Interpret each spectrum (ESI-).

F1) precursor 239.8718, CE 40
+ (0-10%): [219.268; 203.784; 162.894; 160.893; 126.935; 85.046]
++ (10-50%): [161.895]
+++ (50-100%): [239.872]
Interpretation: Reads as inorganic or metal-containing ion. RT = 13.3 min

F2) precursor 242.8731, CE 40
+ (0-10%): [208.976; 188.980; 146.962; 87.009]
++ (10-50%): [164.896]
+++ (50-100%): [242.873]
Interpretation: Reads as inorganic or metal-containing ion. RT = 13.3 min

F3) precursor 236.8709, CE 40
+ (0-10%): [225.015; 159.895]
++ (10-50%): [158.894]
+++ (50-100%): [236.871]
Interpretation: Reads as inorganic or metal-containing ion. This scan alone may not settle the call. RT = 13.3 min

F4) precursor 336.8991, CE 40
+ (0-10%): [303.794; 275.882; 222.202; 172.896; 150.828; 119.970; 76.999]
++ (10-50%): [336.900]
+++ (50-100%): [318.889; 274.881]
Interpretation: Reads as inorganic or metal-containing ion. RT = 13.3 min

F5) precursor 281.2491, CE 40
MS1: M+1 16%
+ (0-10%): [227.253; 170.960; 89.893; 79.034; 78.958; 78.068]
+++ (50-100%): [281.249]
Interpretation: Tentative composition C18H33O2-. RT = 13.3 min

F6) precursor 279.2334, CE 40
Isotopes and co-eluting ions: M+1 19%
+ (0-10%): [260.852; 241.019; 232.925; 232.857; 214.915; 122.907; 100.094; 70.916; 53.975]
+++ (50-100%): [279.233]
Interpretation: Tentative composition C18H31O2-. RT = 13.3 min

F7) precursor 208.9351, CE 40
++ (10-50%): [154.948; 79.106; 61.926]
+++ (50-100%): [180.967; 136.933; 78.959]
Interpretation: Reads as inorganic or metal-containing ion. RT = 13.3 min

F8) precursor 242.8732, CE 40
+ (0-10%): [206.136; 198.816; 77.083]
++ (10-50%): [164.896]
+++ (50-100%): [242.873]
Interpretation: Reads as inorganic or metal-containing ion. RT = 13.3 min

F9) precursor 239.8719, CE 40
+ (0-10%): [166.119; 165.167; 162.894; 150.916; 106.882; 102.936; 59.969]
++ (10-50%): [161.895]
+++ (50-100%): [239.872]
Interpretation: Reads as inorganic or metal-containing ion. RT = 13.4 min

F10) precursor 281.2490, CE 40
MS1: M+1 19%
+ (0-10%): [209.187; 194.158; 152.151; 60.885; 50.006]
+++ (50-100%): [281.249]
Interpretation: Tentative composition C18H33O2-. RT = 13.4 min

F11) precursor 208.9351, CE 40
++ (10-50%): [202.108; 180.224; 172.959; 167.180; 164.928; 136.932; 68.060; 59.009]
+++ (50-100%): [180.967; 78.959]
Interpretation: Reads as inorganic or metal-containing ion. This scan alone may not settle the call. RT = 13.4 min

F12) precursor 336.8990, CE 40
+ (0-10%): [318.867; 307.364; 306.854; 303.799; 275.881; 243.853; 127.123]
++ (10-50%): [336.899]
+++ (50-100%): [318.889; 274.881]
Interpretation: Reads as inorganic or metal-containing ion. RT = 13.4 min

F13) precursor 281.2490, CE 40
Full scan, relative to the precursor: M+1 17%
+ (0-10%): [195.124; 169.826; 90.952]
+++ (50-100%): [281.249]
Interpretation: Tentative composition C18H33O2-. RT = 13.4 min

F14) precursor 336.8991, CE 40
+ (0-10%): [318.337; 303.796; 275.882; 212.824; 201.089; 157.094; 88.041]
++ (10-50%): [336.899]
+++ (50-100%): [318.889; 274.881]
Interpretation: Reads as inorganic or metal-containing ion. RT = 13.5 min

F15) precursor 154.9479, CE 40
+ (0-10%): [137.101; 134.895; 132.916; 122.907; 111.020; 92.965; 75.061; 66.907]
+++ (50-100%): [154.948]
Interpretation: Reads as inorganic or metal-containing ion. RT = 13.5 min

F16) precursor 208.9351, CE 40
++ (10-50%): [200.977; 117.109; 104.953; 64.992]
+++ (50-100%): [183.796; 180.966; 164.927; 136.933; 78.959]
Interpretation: Reads as inorganic or metal-containing ion. RT = 13.5 min

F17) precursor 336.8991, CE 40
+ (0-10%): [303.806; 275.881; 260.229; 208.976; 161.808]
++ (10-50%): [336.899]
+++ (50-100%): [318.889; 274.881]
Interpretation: Reads as inorganic or metal-containing ion. RT = 13.5 min

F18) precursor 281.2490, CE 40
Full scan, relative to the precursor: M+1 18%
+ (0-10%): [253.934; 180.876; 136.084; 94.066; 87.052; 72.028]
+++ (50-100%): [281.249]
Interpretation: Tentative composition C18H33O2-. RT = 13.5 min

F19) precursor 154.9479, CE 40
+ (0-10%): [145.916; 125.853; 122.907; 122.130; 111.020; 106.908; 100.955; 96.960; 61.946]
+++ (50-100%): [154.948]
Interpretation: Reads as inorganic or metal-containing ion. RT = 13.6 min

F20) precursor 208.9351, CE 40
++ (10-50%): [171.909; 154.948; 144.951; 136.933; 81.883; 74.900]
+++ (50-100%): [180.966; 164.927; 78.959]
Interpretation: Reads as inorganic or metal-containing ion. RT = 13.6 min

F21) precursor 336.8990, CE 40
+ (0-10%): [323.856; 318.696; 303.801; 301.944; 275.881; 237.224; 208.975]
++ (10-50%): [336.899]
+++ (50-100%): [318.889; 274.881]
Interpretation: Reads as inorganic or metal-containing ion. RT = 13.6 min

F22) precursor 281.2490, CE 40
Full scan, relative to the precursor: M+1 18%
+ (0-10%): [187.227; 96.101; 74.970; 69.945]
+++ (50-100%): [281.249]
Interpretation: Tentative composition C18H33O2-. RT = 13.6 min

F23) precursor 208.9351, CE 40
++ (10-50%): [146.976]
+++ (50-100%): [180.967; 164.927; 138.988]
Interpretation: Reads as inorganic or metal-containing ion. RT = 13.6 min

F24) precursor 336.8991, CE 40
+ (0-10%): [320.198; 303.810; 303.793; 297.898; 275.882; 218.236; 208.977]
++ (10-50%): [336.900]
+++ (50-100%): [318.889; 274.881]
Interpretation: Reads as inorganic or metal-containing ion. RT = 13.6 min

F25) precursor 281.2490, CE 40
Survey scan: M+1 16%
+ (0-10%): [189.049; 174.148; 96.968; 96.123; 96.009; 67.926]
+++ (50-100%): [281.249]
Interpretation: Tentative composition C18H33O2-. RT = 13.7 min

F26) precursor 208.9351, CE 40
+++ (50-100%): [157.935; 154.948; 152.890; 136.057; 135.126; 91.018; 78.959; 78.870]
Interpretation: Reads as inorganic or metal-containing ion. RT = 13.7 min

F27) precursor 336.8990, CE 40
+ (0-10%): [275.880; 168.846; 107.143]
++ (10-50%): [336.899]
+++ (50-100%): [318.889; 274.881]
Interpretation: Reads as inorganic or metal-containing ion. RT = 13.7 min

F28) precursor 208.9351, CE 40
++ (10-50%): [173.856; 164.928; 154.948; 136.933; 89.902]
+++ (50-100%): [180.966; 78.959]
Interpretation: Reads as inorganic or metal-containing ion. RT = 13.7 min

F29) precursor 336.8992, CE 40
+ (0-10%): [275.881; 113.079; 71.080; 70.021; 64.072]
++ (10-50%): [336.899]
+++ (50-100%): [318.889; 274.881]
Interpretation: Reads as inorganic or metal-containing ion. RT = 13.8 min

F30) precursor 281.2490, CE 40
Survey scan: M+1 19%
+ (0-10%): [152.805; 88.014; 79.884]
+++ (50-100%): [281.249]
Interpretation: Tentative composition C18H33O2-. RT = 13.8 min

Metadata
Species: Homo sapiens
Instrument: Thermo Q Exactive HF-X Orbitrap
Run details: material: monocytes (cultured cells); treatment: beta-glucan plus physiologic carbon sources; method: reversed phase C18, negative mode; chromatography: Reversed phase; ACQUITY UPLC BEH C18 (100 x 2.1mm,1.7um); sample source: Cultured cells
Study: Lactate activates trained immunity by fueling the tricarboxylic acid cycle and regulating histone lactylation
